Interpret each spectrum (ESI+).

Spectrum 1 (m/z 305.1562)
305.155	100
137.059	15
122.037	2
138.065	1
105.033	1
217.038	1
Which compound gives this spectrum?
Likely Hexaethylene glycol, OCCOCCOCCOCCOCCOCCO (C12H26O7, [M+Na]+). Another ion of the same compound would help confirm this. Retention time: 125 s.

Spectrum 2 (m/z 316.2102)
149.059	100	C9H9O2+ (C7H21NO3 lost)
105.033	31	C7H5O+
102.092	23	C5H12NO+
150.062	13
123.117	7	C9H15+ (C7H15NO5 lost)
316.211	5	precursor
106.038	4
115.039	3
128.108	3
81.070	3
84.082	2
124.119	1
95.049	1
219.050	1
151.066	1
217.072	1
Identity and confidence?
Ion C16H30NO5+, likely [M+H]+ of C16H29NO5; structure open. A better scan would help confirm this. Retention time: 143 s.
Ranked candidates for C16H29NO5 [M+H]+: COC(=O)CCC(=O)OCCN1C(C)(C)CC(O)CC1(C)C (0.09) | CC1(C)CC(OC(=O)CCCC(=O)O)CC(C)(C)N1CCO (in silico) (0.03) | none of these (0.88)

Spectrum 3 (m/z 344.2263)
89.060	100	C4H9O2+ (*CCOCCO)
133.086	93	C6H13O3+ (*CCOCCOCCO)
163.074	77	C10H11O2+ (C4H23NO6 lost)
105.033	70	C7H5O+
177.111	21	C8H17O4+ (*CCOCCOCCOCCO)
327.203	14	C14H31O8+ (NH3 lost)
164.081	10
106.036	10
153.053	9
185.083	8	C9H13O4+ (C5H21NO4 lost)
89.039	7	C7H5+
328.206	7
90.062	6
239.151	5
154.062	5
87.042	4	C4H7O2+
123.046	4	C7H7O2+
What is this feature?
Likely heptaethylene glycol, OCCOCCOCCOCCOCCOCCOCCO (C14H30O8, [M+NH4]+). Retention time: 157 s.
Ranked candidates for C14H30O8 [M+NH4]+: heptaethylene glycol, OCCOCCOCCOCCOCCOCCOCCO (0.88) | none of these (0.12)

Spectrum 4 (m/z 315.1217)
149.059	100	C9H9O2+ (C9H10O3 lost)
105.034	30	C7H5O+
150.063	10
106.035	3
95.050	2
211.144	1
151.065	1
217.071	1
313.165	1
What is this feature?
[M+H]+ of C18H18O5; best candidate, uncertain: Diethylene glycol dibenzoate, O=C(OCCOCCOC(=O)c1ccccc1)c1ccccc1. A better scan would help confirm this. Retention time: 162 s.
Ranked candidates for C18H18O5 [M+H]+: Diethylene glycol dibenzoate, O=C(OCCOCCOC(=O)c1ccccc1)c1ccccc1 (0.63) | none of these (0.37)

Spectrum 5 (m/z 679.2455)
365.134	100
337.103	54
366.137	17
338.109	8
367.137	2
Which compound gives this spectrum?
Formula candidates: C29H43O18+ (score 0.41, explains 100%). Retention time: 144 s.

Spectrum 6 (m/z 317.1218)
149.059	100	C9H9O2+ (C5H12O6 lost)
105.034	32	C7H5O+
182.057	19
194.056	15
197.080	10	C10H13O4+ (C4H8O4 lost)
150.062	10
167.069	7
178.063	6
209.080	6	C11H13O4+ (C3H8O4 lost)
179.034	4
166.060	4
195.062	4
153.052	3
183.063	3
152.047	3
170.057	3
106.036	3
181.088	3
263.090	2
220.073	2
192.078	2
235.095	2
139.073	2
185.075	2
151.070	2
204.077	2
193.051	2
181.051	2
125.060	1
219.100	1
205.048	1
163.039	1
227.090	1
179.068	1
219.060	1
137.059	1
Annotation?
Ion formula probably C14H21O8+. This spectrum alone may not be enough to confirm it. Retention time: 152 s.

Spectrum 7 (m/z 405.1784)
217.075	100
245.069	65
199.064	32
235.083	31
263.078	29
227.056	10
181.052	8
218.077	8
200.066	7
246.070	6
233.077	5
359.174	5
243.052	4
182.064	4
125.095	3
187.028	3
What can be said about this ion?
Formula candidates: C19H25N4O6+ (score 0.27, explains 100%). Retention time: 61 s.

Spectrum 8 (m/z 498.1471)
185.080	100
153.055	16	C8H9O3+
186.083	12
317.082	10
197.079	9
209.076	8
227.088	6
251.126	6
486.135	6
403.084	5
133.052	5
251.091	5
268.070	5
170.057	5
259.068	4	C11H12N2NaO4+
337.105	4
283.149	4
169.049	4
223.057	4
154.062	4
263.085	4
275.076	3
194.061	3
207.059	3
241.138	3
283.117	3
191.033	3
281.132	3
267.124	3
471.109	3
195.066	3
445.103	3
167.070	3
259.048	3
337.076	3
Best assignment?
Ion formula probably C19H29N3NaO9S+. Another ion of the same compound would help confirm this. Retention time: 152 s.

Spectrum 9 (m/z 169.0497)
111.008	100	C5H3O3+ (C3H6O lost)
141.055	34	C7H9O3+ (CO lost)
126.032	23
68.999	14
142.059	7
124.014	6
84.961	5
Annotation?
[M+H]+ of C8H8O4; best candidate, uncertain: 2,6-Dimethoxyquinone, COC1=CC(=O)C=C(OC)C1=O. Retention time: 106 s.
Ranked candidates for C8H8O4 [M+H]+: 2,6-Dimethoxyquinone, COC1=CC(=O)C=C(OC)C1=O (0.60) | 2,5-Dimethoxy-1,4-benzoquinone, COC1=CC(=O)C(OC)=CC1=O (0.14) | 4,5-dimethoxycyclohexa-3,5-diene-1,2-dione, COC1=CC(=O)C(=O)C=C1OC (0.05) | 3,5-dimethoxycyclohexa-3,5-diene-1,2-dione, COC1=CC(=O)C(=O)C(OC)=C1 (0.04) | none of these (0.17)

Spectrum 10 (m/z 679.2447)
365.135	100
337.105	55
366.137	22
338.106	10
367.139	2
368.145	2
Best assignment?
Formula candidates: C29H43O18+ (score 0.36, explains 100%). Retention time: 80 s.

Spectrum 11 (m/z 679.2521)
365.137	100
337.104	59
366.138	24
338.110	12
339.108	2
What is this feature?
Formula candidates: C40H39O10+ (score 0.13, explains 100%). Retention time: 7 s.

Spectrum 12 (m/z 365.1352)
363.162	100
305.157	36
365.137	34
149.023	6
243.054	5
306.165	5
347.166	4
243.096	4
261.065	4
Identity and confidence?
Ion formula probably C20H22NaO5+. Another ion of the same compound would help confirm this. Some main peaks are unassigned, so the spectrum may be mixed. Retention time: 160 s.

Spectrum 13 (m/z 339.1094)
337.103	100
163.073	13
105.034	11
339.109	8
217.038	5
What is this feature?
[M+Na]+ of C18H18O5; best candidate, uncertain: Diethylene glycol dibenzoate, O=C(OCCOCCOC(=O)c1ccccc1)c1ccccc1. What was isolated is the M+2 isotope of that ion. Retention time: 120 s.

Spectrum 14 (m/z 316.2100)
149.059	100	C9H9O2+ (C7H21NO3 lost)
105.034	35	C7H5O+
216.122	17	C10H18NO4+ (C6H12O lost)
150.063	12
159.064	10	C7H11O4+ (C9H19NO lost)
316.210	7	precursor
106.037	4
115.039	3
176.090	3
217.126	2
99.045	2
102.093	2
95.051	1
123.043	1
123.116	1
260.152	1
Which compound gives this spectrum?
[M+H]+ of C16H29NO5; a weak lead is COC(=O)CCC(=O)OCCN1C(C)(C)CC(O)CC1(C)C or something close to it. A better scan would help confirm this. Retention time: 94 s.
Ranked candidates for C16H29NO5 [M+H]+: COC(=O)CCC(=O)OCCN1C(C)(C)CC(O)CC1(C)C (0.33) | C=C(CC(=O)OC)OOCCN1C(C)(C)CC(O)CC1(C)C (0.06) | COC(=O)CCC(=O)OCCN1C(C)(C)CCC(O)C1(C)C (0.04) | none of these (0.57)

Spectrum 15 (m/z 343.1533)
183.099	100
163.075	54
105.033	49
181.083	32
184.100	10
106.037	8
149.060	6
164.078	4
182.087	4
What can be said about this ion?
Ion formula probably C20H23O5+. Some main peaks are unassigned, so the spectrum may be mixed. Retention time: 67 s.

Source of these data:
Organism: Homo sapiens
Mass spectrometer: maXis
Study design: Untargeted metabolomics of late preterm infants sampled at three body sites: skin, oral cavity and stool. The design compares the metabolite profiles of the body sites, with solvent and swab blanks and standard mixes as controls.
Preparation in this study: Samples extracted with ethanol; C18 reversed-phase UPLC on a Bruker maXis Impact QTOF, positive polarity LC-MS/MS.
Clinical group: healthy late preterm infant
Method: C18 RP-UPLC maXis Impact positive mode
Material: skin swab
Keywords: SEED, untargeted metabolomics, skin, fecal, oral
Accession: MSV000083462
